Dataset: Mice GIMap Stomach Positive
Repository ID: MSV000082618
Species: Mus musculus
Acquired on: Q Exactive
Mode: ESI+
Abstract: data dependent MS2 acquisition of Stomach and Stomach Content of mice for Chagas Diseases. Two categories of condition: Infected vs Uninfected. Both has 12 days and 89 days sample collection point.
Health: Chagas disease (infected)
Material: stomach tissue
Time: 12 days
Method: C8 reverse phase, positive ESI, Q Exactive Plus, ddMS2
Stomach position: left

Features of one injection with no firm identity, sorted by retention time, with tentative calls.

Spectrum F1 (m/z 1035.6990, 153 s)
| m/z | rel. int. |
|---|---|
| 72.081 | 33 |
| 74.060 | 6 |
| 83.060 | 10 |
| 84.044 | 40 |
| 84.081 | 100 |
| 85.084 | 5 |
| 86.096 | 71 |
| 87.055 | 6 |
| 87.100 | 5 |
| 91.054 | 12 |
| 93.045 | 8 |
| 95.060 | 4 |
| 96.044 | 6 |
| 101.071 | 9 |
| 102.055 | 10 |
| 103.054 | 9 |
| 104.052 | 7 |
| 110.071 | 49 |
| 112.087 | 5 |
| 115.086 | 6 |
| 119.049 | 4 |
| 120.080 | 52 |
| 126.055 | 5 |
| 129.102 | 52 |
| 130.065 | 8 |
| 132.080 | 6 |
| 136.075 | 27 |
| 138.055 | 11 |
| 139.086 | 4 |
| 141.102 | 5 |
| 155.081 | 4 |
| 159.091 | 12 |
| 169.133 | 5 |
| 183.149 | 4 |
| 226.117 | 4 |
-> Small ions: 120.080 C8H10N+, 86.096 C5H12N+, 84.081 C5H10N+. Often a marker: 120.080 (phenylalanine immonium), 86.096 (leucine or isoleucine immonium), 84.081 (lysine or pipecolate immonium); isomers are possible.

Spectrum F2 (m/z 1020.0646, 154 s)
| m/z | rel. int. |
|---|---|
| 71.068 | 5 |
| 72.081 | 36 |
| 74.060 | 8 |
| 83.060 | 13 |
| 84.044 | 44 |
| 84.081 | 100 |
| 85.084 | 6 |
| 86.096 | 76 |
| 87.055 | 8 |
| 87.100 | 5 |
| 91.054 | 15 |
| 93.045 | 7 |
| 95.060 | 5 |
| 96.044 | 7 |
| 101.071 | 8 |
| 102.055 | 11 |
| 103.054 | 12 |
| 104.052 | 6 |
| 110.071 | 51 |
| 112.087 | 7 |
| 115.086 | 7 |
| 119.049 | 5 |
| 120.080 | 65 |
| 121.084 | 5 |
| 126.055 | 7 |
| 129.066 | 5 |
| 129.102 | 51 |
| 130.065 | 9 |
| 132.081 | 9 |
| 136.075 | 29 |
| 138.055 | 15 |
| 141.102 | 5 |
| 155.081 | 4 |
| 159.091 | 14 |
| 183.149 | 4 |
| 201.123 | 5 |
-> Small ions: 120.080 C8H10N+, 86.096 C5H12N+, 84.081 C5H10N+. Often a marker: 120.080 (phenylalanine immonium), 86.096 (leucine or isoleucine immonium), 84.081 (lysine or pipecolate immonium); isomers are possible.

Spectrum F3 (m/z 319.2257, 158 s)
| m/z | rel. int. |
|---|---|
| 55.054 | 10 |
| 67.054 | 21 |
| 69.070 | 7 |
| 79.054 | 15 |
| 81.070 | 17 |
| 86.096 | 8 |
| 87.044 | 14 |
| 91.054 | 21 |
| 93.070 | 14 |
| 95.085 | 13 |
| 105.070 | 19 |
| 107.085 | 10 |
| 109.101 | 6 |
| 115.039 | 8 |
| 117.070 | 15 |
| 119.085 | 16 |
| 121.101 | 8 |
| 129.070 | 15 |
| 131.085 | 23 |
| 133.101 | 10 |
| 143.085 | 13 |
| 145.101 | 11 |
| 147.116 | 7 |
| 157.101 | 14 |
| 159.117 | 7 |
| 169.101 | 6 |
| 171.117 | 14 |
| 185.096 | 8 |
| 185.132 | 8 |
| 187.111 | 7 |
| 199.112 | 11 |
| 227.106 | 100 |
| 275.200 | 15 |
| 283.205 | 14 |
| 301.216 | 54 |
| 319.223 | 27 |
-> The ion is C20H31O3+. (p = 1.00)

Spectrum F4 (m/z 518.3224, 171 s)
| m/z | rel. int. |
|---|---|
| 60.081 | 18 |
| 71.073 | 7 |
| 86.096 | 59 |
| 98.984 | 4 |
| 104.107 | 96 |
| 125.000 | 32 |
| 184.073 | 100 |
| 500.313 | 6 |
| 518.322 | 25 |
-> Tentative composition C24H50NNaO7P+. Likely class: Glycerophospholipids. This ion alone may not settle the call. (p = 0.87)

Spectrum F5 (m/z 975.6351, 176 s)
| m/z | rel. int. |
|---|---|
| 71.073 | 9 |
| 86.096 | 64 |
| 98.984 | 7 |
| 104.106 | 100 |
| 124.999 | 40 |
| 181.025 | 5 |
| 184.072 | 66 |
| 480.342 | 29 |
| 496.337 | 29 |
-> Small ions: 104.106 C5H14NO+, 86.096 C5H12N+. Often a marker: 104.106 (choline); isomers are possible.

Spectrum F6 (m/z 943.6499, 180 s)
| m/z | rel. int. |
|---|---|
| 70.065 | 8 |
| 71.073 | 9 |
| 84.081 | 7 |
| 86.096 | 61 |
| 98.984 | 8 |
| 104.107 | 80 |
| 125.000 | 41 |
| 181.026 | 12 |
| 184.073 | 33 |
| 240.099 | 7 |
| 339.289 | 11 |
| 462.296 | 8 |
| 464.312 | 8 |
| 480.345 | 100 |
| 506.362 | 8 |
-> Small ions: 104.107 C5H14NO+, 86.096 C5H12N+, 70.065 C4H8N+. Often a marker: 104.107 (choline); isomers are possible.

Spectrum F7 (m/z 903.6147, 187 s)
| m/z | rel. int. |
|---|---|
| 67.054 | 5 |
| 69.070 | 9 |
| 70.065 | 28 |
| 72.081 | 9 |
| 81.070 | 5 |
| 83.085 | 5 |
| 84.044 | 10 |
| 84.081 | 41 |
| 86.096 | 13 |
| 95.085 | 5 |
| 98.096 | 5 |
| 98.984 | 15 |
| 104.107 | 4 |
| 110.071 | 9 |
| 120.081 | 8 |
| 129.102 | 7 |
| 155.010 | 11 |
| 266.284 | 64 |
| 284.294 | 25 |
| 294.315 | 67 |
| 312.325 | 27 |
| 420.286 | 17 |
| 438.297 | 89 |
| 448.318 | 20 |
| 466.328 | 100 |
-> Tentatively the lipid LPE O-17:1 (C22H46NO6P, [2M+H]+). This ion alone may not settle the call. (p = 0.67)

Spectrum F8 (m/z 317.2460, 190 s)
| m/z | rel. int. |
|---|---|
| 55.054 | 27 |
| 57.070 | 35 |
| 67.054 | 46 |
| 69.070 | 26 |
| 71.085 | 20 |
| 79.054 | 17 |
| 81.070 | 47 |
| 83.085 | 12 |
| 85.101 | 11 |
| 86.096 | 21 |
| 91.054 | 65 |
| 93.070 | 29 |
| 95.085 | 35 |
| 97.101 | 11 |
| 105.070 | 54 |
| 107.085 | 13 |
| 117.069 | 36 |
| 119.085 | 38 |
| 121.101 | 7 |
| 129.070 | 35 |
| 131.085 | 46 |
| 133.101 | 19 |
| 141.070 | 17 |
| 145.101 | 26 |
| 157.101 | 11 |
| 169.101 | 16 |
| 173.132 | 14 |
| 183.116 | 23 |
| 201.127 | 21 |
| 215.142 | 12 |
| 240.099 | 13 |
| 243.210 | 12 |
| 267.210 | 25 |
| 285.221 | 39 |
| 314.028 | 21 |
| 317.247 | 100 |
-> Mass differences fit CH4O to 285.221. Small ions: 105.070 C8H9+, 91.054 C7H7+, 81.070 C6H9+. Often a marker: 91.054 (benzyl or tropylium); isomers are possible.

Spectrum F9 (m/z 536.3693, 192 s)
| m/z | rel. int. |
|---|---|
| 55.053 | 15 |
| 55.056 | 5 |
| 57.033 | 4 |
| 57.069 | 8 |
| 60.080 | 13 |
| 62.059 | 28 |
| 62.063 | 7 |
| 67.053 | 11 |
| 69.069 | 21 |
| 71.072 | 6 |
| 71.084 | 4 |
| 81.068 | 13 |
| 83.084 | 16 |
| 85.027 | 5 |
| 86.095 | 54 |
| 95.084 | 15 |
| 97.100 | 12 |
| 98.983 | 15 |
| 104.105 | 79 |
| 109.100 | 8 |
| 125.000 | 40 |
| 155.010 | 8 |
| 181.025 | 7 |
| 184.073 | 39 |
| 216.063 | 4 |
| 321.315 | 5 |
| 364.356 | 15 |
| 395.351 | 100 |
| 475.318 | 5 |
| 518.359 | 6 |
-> The ion is C27H55NO7P+. This scan alone may not settle the call. (p = 0.97)

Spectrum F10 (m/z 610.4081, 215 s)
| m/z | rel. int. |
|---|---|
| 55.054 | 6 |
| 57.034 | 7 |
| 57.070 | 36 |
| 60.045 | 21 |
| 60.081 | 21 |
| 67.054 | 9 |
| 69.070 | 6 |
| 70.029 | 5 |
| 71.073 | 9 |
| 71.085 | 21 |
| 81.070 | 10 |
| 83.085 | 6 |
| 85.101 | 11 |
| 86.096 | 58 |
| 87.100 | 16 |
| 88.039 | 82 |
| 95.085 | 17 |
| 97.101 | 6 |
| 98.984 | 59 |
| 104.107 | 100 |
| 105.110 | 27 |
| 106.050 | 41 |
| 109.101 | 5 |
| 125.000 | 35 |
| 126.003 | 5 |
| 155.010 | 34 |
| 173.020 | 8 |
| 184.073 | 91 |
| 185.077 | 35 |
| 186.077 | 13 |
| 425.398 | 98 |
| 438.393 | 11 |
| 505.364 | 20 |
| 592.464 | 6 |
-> Likely the lipid LPS 24:0 (C30H60NO9P, [M+H]+). (p = 0.89)

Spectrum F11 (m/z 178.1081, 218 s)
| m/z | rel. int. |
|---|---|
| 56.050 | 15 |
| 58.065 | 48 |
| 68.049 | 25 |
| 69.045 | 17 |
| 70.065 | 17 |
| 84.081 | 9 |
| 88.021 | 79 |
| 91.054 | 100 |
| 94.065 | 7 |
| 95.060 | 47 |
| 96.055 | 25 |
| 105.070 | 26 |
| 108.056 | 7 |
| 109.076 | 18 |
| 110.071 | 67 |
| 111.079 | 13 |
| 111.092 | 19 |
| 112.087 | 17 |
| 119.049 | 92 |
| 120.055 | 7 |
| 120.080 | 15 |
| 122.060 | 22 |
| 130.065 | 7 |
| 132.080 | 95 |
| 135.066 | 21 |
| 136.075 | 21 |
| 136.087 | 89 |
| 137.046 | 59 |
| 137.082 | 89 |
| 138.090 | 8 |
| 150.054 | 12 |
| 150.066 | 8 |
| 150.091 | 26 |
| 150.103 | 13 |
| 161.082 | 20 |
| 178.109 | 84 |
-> Peaks explained: 137.082 C6H9N4+, 136.087 C7H10N3+. Tentative composition C8H12N5+. (p = 0.87)

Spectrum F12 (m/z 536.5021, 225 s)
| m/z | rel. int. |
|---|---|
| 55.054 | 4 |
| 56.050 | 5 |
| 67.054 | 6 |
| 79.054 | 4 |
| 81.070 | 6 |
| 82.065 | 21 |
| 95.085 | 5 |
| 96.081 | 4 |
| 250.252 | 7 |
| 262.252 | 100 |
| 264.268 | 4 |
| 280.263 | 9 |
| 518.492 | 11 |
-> Tentatively the lipid Cer 34:2;O2 (C34H65NO3, [M+H]+). (p = 0.51)

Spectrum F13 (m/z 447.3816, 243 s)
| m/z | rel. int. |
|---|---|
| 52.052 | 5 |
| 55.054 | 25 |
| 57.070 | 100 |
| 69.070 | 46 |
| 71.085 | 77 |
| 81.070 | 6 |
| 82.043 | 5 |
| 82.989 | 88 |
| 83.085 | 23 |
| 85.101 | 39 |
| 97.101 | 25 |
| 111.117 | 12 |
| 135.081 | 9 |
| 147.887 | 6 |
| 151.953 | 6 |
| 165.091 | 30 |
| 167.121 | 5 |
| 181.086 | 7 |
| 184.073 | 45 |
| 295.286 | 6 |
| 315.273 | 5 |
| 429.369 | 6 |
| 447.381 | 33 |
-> Small ions: 71.085 C5H11+, 69.070 C5H9+, 57.070 C4H9+.

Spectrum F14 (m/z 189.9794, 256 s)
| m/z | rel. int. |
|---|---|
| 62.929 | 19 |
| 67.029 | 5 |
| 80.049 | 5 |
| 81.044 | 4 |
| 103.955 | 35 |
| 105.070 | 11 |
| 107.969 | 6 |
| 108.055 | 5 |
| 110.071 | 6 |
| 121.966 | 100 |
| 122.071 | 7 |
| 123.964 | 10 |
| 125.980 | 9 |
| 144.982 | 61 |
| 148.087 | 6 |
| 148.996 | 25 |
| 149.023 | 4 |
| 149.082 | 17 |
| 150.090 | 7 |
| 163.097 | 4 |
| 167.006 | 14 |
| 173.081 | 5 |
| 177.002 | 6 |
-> Reads as inorganic or metal-containing ion. This scan alone may not settle the call. (p = 0.78)

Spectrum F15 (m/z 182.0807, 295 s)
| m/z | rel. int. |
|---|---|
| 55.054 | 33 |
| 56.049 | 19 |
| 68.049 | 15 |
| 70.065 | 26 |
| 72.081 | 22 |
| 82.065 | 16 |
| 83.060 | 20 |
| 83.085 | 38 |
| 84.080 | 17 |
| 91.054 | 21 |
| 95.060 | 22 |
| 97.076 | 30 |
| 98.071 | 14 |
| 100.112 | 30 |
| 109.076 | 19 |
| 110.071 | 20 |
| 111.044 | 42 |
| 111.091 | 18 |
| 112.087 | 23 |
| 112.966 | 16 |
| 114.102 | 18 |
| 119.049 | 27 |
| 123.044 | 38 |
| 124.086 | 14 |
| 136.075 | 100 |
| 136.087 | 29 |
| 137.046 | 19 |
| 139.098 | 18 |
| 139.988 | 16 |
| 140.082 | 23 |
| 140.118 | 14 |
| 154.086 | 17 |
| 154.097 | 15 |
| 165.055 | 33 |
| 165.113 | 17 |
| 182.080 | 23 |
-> Fragment formulas: 136.075 C8H10NO+, 111.044 C6H7O2+, 83.085 C6H11+. Tentatively Tyrosine, NC(Cc1ccc(O)cc1)C(=O)O (C9H11NO3, [M+H]+). (p = 0.57).
Ranked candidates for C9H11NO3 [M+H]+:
Tyrosine, NC(Cc1ccc(O)cc1)C(=O)O: 0.57
other: 0.43

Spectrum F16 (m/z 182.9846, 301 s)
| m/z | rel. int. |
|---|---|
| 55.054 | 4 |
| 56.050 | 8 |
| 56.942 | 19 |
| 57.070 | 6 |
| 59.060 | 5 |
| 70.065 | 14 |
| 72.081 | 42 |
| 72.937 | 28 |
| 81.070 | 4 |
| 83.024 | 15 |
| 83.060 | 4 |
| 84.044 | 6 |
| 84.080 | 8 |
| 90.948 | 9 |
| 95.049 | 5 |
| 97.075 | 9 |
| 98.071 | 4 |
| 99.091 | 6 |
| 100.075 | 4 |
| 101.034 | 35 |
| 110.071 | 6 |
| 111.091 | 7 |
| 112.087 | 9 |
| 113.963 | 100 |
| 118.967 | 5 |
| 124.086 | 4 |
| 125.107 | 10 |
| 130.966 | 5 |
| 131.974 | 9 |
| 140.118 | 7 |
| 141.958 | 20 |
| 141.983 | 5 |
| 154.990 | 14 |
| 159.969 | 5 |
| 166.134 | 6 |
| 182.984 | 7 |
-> Probably not a sample metabolite as such: iron adduct ion, FeC5H7N2O2+. (p = 0.89)
